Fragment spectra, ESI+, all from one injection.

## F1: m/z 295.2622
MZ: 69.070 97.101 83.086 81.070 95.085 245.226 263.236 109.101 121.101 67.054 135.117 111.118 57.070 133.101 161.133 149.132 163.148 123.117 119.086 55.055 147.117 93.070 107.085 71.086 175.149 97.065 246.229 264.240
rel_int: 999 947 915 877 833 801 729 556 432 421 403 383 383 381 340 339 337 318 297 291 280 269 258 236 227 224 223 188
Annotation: A weak lead: FA 18:1;O methyl ester, C19H36O3, [M+H-H2O]+. Estimated probability 0.66. Retention 3 s.
Fragment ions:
55.055: C4H7+
57.070: C4H9+
67.054: C5H7+
69.070: C5H9+
71.086: C5H11+
81.070: C6H9+
83.086: C6H11+
93.070: C7H9+
95.085: C7H11+
97.065: C6H9O+
97.101: C7H13+
107.085: C8H11+
109.101: C8H13+
119.086: C9H11+
121.101: C9H13+
123.117: C9H15+
133.101: C10H13+
135.117: C10H15+
147.117: C11H15+
149.132: C11H17+
161.133: C12H17+
163.148: C12H19+
245.226: C18H29+ (CH6O2 lost)
263.236: C18H31O+ (CH4O lost)

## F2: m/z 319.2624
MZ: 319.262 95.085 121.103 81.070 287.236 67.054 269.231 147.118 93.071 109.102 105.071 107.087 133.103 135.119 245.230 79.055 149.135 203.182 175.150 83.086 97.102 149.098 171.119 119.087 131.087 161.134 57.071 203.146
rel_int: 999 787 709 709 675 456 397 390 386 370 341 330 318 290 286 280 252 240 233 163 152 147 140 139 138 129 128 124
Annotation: Best ion formula, uncertain: C21H35O2+. This spectrum alone may not be enough to confirm it. Retention 4 s.

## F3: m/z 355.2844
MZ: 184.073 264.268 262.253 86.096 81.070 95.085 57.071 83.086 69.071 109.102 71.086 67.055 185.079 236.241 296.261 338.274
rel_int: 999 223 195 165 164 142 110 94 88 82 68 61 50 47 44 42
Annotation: By mass alone: 95.085 C7H11+, 86.096 C5H12N+, 83.086 C6H11+, 81.070 C6H9+, 71.086 C5H11+, 69.071 C5H9+, 67.055 C5H7+, 57.071 C4H9+. No formula scored well. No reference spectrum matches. Retention 5 s.

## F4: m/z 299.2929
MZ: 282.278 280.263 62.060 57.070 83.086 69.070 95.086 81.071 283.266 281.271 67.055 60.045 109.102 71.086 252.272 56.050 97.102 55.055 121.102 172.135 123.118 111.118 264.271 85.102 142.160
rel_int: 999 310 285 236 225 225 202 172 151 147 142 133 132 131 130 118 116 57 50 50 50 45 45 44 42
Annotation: By mass alone: 97.102 C7H13+, 95.086 C7H11+, 83.086 C6H11+, 81.071 C6H9+, 71.086 C5H11+, 69.070 C5H9+, 67.055 C5H7+, 62.060 C2H8NO+, 60.045 C2H6NO+, 57.070 C4H9+, 56.050 C3H6N+, 55.055 C4H7+. No formula scored well. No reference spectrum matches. Retention 5 s.

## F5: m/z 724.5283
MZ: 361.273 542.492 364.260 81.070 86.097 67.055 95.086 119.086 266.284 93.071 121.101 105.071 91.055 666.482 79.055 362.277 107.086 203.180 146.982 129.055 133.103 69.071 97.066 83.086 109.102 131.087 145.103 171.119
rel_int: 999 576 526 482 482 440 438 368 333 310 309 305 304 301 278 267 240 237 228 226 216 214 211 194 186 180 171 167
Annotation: By mass alone: 129.055 C6H9O3+, 121.101 C9H13+, 119.086 C9H11+, 107.086 C8H11+, 97.066 C6H9O+, 95.086 C7H11+, 93.071 C7H9+, 91.055 C7H7+, 86.097 C5H12N+, 83.086 C6H11+, 81.070 C6H9+, 79.055 C6H7+, 69.071 C5H9+, 67.055 C5H7+. Possible markers: 91.055 (benzyl or tropylium). Formula candidates: C39H76NNaO7P+ (100% of fragment height). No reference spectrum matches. Retention 11 s.

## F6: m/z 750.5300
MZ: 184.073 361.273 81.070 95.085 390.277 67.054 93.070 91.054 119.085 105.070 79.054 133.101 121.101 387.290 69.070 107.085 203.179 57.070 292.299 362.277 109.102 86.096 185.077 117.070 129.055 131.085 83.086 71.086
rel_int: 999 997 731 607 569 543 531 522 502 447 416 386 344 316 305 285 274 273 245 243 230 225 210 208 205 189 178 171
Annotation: By mass alone: 133.101 C10H13+, 131.085 C10H11+, 121.101 C9H13+, 119.085 C9H11+, 117.070 C9H9+, 107.085 C8H11+, 105.070 C8H9+, 95.085 C7H11+, 93.070 C7H9+, 91.054 C7H7+, 86.096 C5H12N+, 83.086 C6H11+, 81.070 C6H9+, 79.054 C6H7+, 71.086 C5H11+, 69.070 C5H9+, 67.054 C5H7+, 57.070 C4H9+. Possible markers: 91.054 (benzyl or tropylium). Formula candidates: C46H72NO7+ (96% of fragment height). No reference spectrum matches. Retention 18 s.

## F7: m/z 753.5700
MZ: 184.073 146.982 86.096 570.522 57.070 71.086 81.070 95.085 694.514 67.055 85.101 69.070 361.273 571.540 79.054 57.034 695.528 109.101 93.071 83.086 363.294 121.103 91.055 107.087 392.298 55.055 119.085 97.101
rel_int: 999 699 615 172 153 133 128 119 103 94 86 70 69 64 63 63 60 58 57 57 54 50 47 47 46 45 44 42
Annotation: By mass alone: 109.101 C8H13+, 95.085 C7H11+, 93.071 C7H9+, 86.096 C5H12N+, 85.101 C6H13+, 83.086 C6H11+, 81.070 C6H9+, 79.054 C6H7+, 71.086 C5H11+, 69.070 C5H9+, 67.055 C5H7+, 57.070 C4H9+, 57.034 C3H5O+. No formula scored well. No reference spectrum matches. Retention 19 s.

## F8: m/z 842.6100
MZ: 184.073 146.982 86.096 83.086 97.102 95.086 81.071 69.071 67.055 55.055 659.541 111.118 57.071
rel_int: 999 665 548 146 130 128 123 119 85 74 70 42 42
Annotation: By mass alone: 97.102 C7H13+, 95.086 C7H11+, 86.096 C5H12N+, 83.086 C6H11+, 81.071 C6H9+, 69.071 C5H9+, 67.055 C5H7+, 55.055 C4H7+. No formula scored well. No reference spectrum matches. Retention 26 s.

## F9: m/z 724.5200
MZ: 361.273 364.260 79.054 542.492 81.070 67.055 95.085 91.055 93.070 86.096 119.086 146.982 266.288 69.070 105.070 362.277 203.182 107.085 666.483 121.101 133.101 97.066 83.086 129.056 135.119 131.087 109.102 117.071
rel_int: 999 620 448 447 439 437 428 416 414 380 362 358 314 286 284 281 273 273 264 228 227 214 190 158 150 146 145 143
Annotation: By mass alone: 133.101 C10H13+, 121.101 C9H13+, 119.086 C9H11+, 107.085 C8H11+, 105.070 C8H9+, 97.066 C6H9O+, 95.085 C7H11+, 93.070 C7H9+, 91.055 C7H7+, 86.096 C5H12N+, 83.086 C6H11+, 81.070 C6H9+, 79.054 C6H7+, 69.070 C5H9+, 67.055 C5H7+. Possible markers: 91.055 (benzyl or tropylium). No formula scored well. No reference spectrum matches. Retention 27 s.

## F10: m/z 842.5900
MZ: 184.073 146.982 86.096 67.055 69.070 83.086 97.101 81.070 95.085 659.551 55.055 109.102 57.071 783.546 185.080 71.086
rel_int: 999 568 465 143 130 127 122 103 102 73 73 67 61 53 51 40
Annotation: A weak lead: PC 38:4;O2, C46H84NO10P, [M+H]+. Estimated probability 0.55. Retention 28 s.
Fragment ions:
55.055: C4H7+
57.071: C4H9+
67.055: C5H7+
69.070: C5H9+
71.086: C5H11+
81.070: C6H9+
83.086: C6H11+
86.096: C5H12N+
95.085: C7H11+
97.101: C7H13+
184.073: C5H15NO4P+
659.551: C42H76O3P+

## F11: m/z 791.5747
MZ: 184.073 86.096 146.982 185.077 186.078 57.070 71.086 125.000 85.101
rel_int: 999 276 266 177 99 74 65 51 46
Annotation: Best ion formula, uncertain: C45H80N2O7P+. This ion alone may not settle the call. Estimated probability 0.64. Retention 41 s.
Fragment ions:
57.070: C4H9+
71.086: C5H11+
85.101: C6H13+
86.096: C5H12N+
125.000: C2H6O4P+
184.073: C5H15NO4P+

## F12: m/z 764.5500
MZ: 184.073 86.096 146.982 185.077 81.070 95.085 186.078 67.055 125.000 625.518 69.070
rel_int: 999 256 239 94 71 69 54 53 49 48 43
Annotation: Best ion formula, uncertain: C42H80NNaO7P+. Likely class: Glycerophospholipids. Estimated probability 0.85. Retention 44 s.
Fragment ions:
67.055: C5H7+
69.070: C5H9+
81.070: C6H9+
86.096: C5H12N+
95.085: C7H11+
146.982: C2H5NaO4P+

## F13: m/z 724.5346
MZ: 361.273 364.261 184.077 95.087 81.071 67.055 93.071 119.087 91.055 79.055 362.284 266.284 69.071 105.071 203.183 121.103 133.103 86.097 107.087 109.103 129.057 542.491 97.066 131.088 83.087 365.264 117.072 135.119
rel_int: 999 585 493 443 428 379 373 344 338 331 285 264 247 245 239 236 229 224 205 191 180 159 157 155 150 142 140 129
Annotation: By mass alone: 83.087 C6H11+, 81.071 C6H9+, 69.071 C5H9+, 67.055 C5H7+. No formula scored well. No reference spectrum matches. Retention 45 s.

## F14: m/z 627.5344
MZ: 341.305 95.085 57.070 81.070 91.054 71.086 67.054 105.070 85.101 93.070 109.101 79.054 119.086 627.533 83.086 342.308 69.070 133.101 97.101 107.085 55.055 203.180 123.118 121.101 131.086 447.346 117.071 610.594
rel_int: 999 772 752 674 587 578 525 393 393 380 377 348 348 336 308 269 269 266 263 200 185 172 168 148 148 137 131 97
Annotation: Best ion formula, uncertain: C41H71O4+. Estimated probability 0.51. Retention 46 s.
Fragment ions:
55.055: C4H7+
57.070: C4H9+
67.054: C5H7+
69.070: C5H9+
71.086: C5H11+
79.054: C6H7+
81.070: C6H9+
83.086: C6H11+
85.101: C6H13+
91.054: C7H7+
93.070: C7H9+
95.085: C7H11+
97.101: C7H13+
105.070: C8H9+
107.085: C8H11+
109.101: C8H13+
119.086: C9H11+
121.101: C9H13+
131.086: C10H11+
133.101: C10H13+
203.180: C15H23+
341.305: C21H41O3+
447.346: C28H47O4+
627.533: C41H71O4+ (precursor)

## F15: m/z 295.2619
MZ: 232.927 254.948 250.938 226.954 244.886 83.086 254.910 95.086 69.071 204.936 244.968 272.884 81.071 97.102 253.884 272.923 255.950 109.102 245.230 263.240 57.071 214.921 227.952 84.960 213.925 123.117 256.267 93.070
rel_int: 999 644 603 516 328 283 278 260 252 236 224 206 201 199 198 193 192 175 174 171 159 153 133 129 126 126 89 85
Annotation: By mass alone: 123.117 C9H15+, 95.086 C7H11+, 93.070 C7H9+, 83.086 C6H11+, 81.071 C6H9+, 69.071 C5H9+, 57.071 C4H9+. No formula scored well. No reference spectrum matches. Retention 59 s.

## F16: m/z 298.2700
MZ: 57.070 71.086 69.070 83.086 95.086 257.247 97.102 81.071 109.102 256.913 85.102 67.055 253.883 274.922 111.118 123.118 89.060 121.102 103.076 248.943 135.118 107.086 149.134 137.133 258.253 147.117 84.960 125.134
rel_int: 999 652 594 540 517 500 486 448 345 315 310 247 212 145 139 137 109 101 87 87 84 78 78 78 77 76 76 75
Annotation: By mass alone: 97.102 C7H13+, 95.086 C7H11+, 89.060 C4H9O2+, 85.102 C6H13+, 83.086 C6H11+, 81.071 C6H9+, 71.086 C5H11+, 69.070 C5H9+, 67.055 C5H7+, 57.070 C4H9+. No formula scored well. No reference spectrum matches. Retention 80 s.

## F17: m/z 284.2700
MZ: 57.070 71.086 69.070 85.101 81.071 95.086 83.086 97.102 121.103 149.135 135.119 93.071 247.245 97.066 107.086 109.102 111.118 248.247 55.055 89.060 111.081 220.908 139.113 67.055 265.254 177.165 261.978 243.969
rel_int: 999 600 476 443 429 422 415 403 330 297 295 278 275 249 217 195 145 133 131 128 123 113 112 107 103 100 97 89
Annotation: By mass alone: 111.118 C8H15+, 111.081 C7H11O+, 109.102 C8H13+, 97.102 C7H13+, 97.066 C6H9O+, 95.086 C7H11+, 85.101 C6H13+, 83.086 C6H11+, 81.071 C6H9+, 71.086 C5H11+, 69.070 C5H9+, 67.055 C5H7+, 57.070 C4H9+, 55.055 C4H7+. Formula candidates: C16H34N3O+ (74% of fragment height). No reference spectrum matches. Retention 83 s.

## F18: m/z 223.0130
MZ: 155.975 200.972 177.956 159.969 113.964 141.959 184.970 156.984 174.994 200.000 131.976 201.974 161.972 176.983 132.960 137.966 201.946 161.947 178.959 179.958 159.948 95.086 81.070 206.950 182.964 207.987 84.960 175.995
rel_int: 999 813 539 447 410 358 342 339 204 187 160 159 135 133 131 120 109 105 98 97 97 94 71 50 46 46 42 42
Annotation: Reads as inorganic or metal-containing ion. Estimated probability 0.80. Retention 89 s.

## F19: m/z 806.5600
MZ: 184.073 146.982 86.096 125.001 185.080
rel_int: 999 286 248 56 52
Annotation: Best ion formula, uncertain: C44H82NNaO8P+. Likely class: Glycerophospholipids. Estimated probability 0.60. Retention 223 s.
Fragment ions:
86.096: C5H12N+
146.982: C2H5NaO4P+

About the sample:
Mass spectrometer: Q Exactive
Preparation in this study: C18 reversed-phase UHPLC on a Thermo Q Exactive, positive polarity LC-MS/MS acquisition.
Run type: pooled QC
Method: C18 RP-UHPLC, positive mode, Q Exactive
Project: ONR HumanStudy
Repository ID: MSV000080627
